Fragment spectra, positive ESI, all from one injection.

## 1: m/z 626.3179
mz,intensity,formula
112.0753,20,C6H10NO+
140.0698,63,C7H10NO2+
141.1018,24,C7H13N2O+
169.0966,92,C8H13N2O2+
209.1286,29,C11H17N2O2+
218.0811,21,C12H12NO3+
241.1543,20,C12H21N2O3+
261.1238,28,
280.1662,100,C16H24O4+•
289.1176,60,C15H17N2O4+
Assignment: C32H44N5O8+; most likely C32H43N5O8 as [M+H]+. No structure assigned. Class: Peptidomimetics. Confidence 0.79. It comes off at 233 s.

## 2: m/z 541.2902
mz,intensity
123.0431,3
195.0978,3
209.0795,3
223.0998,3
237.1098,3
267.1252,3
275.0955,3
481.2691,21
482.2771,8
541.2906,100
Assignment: Losses from the precursor: C2H4O2 to 481.2691. It comes off at 231 s.

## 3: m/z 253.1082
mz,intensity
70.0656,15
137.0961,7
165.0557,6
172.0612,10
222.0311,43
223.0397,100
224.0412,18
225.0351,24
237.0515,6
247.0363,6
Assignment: By mass alone: 137.0961 C9H13O+, 70.0656 C4H8N+. Possible markers: 70.0656 (proline immonium). It comes off at 222 s.

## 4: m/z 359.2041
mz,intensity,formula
141.0542,33,
170.1096,34,
185.1326,100,C14H17+
197.1327,70,C15H17+
203.1427,69,C14H19O+
215.1420,49,C15H19O+
315.1602,36,
325.1808,31,
343.1923,52,
357.1335,41,
Assignment: [M+H]+ of C22H30O2S; best candidate, uncertain: Salirasib, CC(C)=CCCC(C)=CCCC(C)=CCSc1ccccc1C(=O)O. A better scan would help confirm this. Confidence 0.54. It comes off at 223 s.
Possible structures for C22H30O2S [M+H]+ (probability): Salirasib, CC(C)=CCCC(C)=CCCC(C)=CCSc1ccccc1C(=O)O 54% | other 46%

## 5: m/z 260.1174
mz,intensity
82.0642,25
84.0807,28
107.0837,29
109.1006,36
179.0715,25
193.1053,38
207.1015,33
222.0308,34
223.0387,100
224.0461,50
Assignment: By mass alone: 109.1006 C8H13+, 84.0807 C5H10N+. Possible markers: 84.0807 (lysine or pipecolate immonium). It comes off at 226 s.

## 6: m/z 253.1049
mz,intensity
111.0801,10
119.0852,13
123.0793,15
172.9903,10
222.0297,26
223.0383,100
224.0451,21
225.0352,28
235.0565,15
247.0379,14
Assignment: By mass alone: 119.0852 C9H11+, 111.0801 C7H11O+. It comes off at 220 s.

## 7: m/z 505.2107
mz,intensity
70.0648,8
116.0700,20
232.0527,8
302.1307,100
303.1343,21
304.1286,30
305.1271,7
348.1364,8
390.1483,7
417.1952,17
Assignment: Losses from the precursor: C8H13NO5 to 302.1307. By mass alone: 116.0700 C5H10NO2+, 70.0648 C4H8N+. It comes off at 221 s.

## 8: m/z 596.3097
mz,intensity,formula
112.0752,38,C6H10NO+
140.0697,100,C7H10NO2+
169.0961,56,C8H13N2O2+
209.1270,58,
213.1021,38,C13H13N2O+
231.1138,40,
259.1074,65,C14H15N2O3+
280.1653,79,C14H22N3O3+
356.1628,34,C24H22NO2+
485.2377,35,C25H33N4O6+
Assignment: Ion formula probably C31H42N5O7+. This ion alone may not settle the call. Confidence 0.59. It comes off at 232 s.

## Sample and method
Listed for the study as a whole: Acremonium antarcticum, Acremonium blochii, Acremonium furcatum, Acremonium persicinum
MS platform: impact HD
Preparation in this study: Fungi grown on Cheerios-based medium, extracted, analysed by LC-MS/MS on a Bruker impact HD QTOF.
Medium: Cheerios-based medium
Method: LC-MS/MS, Bruker impact HD
Title: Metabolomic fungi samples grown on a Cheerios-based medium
Tags: Metabolomic, fungi, Microbes, Cheerios
Accession: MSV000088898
